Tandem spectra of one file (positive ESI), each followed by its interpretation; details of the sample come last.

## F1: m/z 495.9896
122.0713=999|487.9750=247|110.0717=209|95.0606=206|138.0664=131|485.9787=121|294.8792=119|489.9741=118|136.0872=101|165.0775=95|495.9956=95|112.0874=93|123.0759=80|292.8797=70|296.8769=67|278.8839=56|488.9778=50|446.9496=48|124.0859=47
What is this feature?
Small ions: 138.0664 C6H8N3O+, 122.0713 C6H8N3+, 95.0606 C5H7N2+. Formula: undetermined. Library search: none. Retention time: 22.1 min.

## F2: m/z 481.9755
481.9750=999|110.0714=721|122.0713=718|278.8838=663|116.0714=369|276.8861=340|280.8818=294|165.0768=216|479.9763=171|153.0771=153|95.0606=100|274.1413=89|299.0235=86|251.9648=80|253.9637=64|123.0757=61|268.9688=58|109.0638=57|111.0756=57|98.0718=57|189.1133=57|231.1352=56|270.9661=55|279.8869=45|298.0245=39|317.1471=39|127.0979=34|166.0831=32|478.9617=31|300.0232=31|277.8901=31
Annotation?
Small ions: 122.0713 C6H8N3+, 116.0714 C5H10NO2+, 110.0714 C5H8N3+, 95.0606 C5H7N2+. Often a marker: 110.0714 (histidine immonium); isomers are possible. Formula: undetermined. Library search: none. Retention time: 22.2 min.

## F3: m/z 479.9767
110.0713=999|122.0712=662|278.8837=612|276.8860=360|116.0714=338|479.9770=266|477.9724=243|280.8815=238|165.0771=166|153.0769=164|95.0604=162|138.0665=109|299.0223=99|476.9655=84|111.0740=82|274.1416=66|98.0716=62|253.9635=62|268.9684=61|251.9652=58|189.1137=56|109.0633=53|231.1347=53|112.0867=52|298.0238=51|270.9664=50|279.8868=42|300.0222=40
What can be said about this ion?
Small ions: 122.0712 C6H8N3+, 116.0714 C5H10NO2+, 112.0867 C5H10N3+, 110.0713 C5H8N3+, 95.0604 C5H7N2+. Often a marker: 110.0713 (histidine immonium); isomers are possible. Formula: undetermined. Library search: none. Retention time: 22.2 min.

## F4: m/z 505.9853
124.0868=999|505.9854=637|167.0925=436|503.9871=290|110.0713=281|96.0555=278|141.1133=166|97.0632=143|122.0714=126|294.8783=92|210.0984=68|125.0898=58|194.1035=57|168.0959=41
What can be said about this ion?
Small ions: 141.1133 C6H13N4+, 124.0868 C6H10N3+, 122.0714 C6H8N3+, 110.0713 C5H8N3+, 96.0555 C4H6N3+. Often a marker: 110.0713 (histidine immonium); isomers are possible. Formula: undetermined. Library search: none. Retention time: 24.0 min.

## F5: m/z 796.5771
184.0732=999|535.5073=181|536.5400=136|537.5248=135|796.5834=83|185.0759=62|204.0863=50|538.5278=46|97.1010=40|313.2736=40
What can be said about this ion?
Tentative composition C45H81NO8P+. Retention time: 24.4 min.

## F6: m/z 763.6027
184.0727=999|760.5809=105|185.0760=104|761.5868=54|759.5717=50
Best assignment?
Probably PC 34:0, C42H84NO8P, as [M+H]+. The selected precursor is its M+1 isotope peak. Retention time: 24.5 min.

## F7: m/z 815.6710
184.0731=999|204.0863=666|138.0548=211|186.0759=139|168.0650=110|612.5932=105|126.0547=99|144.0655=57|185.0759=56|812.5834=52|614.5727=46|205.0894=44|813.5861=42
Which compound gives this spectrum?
Neutral losses: C8H13NO5 to 612.5932. Small ions: 144.0655 C6H10NO3+. Formula: undetermined. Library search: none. Retention time: 24.6 min.

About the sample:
Organism or sample type: Verongula (sponge)
Material: frozen sponge tissue
Extract: dichloromethane-methanol (1:1)
Method: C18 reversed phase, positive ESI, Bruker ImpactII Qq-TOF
Setting: Florida Keys
Title: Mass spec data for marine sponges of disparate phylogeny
Keywords: Marine sponge, Natural products
Repository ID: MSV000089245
